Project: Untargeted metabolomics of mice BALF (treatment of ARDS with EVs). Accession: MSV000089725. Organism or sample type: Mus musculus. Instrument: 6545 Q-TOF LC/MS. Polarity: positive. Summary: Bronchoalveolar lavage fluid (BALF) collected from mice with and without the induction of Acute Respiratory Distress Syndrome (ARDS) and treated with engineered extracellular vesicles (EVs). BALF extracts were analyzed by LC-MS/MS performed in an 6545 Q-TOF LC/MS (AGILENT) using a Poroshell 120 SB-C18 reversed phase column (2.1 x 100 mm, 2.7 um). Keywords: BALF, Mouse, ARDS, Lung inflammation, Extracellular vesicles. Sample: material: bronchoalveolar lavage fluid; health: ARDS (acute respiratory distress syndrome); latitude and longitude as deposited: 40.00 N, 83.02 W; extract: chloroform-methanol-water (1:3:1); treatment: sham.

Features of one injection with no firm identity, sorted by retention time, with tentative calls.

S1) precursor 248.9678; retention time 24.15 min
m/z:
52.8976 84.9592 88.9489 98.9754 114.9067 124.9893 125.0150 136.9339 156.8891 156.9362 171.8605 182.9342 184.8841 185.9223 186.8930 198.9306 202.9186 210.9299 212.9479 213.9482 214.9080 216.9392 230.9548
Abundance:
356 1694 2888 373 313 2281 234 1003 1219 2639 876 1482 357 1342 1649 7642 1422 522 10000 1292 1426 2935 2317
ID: Likely inorganic or metal-containing ion. This scan alone may not settle the call. Estimated probability 0.78.

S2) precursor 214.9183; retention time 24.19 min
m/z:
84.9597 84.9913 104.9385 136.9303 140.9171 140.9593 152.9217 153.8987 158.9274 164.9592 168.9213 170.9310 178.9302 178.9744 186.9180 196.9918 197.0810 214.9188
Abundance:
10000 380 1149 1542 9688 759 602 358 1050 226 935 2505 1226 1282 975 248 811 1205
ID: Likely inorganic or metal-containing ion. Estimated probability 0.80.

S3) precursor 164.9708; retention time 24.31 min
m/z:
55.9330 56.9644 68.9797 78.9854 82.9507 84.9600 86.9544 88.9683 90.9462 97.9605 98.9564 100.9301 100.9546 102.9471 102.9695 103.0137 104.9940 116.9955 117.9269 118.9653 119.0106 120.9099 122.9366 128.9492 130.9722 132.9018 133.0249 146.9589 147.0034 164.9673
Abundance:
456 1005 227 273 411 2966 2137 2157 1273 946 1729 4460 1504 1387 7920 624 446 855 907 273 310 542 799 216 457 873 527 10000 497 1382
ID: Likely inorganic or metal-containing ion. Estimated probability 0.80.

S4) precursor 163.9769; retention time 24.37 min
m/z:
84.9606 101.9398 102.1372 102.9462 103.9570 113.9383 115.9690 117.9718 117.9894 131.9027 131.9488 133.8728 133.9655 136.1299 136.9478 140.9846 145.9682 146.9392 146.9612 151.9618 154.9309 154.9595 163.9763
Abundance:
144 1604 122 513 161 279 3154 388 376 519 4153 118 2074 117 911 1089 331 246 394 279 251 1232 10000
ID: Likely inorganic or metal-containing ion. This scan alone may not settle the call. Estimated probability 0.78.

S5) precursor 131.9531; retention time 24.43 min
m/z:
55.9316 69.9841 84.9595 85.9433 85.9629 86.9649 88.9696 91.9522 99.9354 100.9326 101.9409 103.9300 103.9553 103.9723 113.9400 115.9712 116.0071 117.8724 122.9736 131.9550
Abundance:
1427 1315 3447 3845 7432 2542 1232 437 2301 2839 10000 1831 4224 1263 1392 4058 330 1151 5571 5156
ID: Likely inorganic or metal-containing ion. Estimated probability 0.80.

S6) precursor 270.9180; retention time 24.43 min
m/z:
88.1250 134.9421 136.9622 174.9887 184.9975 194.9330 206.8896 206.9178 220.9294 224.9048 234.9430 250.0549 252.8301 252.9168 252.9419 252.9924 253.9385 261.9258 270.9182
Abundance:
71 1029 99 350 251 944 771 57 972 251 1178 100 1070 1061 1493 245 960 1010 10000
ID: Likely inorganic or metal-containing ion. Estimated probability 0.65.

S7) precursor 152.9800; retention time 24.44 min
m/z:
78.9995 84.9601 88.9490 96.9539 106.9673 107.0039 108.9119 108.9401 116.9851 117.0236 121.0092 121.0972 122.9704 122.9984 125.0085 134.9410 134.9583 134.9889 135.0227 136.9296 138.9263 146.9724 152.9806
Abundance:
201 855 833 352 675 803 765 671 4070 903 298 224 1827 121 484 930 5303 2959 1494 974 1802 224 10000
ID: Likely inorganic or metal-containing ion. Estimated probability 0.80.

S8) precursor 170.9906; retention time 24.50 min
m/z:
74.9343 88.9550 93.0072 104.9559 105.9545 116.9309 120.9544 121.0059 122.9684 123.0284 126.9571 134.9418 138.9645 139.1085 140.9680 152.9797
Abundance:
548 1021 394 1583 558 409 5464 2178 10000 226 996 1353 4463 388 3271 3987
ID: Likely inorganic or metal-containing ion. Estimated probability 0.80.

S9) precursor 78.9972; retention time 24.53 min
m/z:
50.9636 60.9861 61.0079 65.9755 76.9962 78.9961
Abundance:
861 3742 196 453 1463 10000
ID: Likely inorganic or metal-containing ion. Estimated probability 0.80.

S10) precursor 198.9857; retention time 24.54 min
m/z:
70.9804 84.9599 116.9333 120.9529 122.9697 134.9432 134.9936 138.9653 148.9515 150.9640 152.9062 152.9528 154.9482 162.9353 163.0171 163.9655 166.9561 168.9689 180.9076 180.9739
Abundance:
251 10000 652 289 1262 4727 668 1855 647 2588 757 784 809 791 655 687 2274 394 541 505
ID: Likely inorganic or metal-containing ion. Estimated probability 0.80.

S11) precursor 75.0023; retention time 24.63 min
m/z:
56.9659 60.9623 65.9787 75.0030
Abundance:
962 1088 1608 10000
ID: Likely inorganic or metal-containing ion. This scan alone may not settle the call. Estimated probability 0.78.

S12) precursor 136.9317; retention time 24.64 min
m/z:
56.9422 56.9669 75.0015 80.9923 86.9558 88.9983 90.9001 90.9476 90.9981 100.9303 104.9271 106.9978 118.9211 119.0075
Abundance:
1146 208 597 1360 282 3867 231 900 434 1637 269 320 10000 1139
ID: Likely inorganic or metal-containing ion. Estimated probability 0.80.

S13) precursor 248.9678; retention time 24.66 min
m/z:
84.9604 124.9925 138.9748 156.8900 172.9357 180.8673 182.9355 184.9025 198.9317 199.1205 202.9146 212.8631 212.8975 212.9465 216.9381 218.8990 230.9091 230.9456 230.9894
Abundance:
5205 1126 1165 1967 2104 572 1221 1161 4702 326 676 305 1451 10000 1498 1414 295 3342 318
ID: Likely inorganic or metal-containing ion. Estimated probability 0.65.

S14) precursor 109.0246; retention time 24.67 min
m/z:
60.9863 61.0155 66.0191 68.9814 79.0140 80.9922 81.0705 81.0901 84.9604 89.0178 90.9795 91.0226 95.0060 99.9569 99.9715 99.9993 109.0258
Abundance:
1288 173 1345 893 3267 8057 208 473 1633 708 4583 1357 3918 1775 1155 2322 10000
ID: Losses from the precursor: C2H4 to 80.9922, CH2O to 79.0140, HNCO to 66.0191.

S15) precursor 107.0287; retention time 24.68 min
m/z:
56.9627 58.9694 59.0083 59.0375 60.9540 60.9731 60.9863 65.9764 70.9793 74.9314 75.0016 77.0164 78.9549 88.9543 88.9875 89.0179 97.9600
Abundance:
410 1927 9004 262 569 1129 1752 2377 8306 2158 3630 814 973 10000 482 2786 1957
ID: Losses from the precursor: H2O to 89.0179, CH4O to 75.0016, C2H6O to 60.9863.

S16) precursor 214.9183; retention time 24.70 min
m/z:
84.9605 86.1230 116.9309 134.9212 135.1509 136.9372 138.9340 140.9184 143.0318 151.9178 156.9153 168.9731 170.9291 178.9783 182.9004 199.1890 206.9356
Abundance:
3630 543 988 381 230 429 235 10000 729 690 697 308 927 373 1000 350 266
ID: Likely inorganic or metal-containing ion. Estimated probability 0.80.
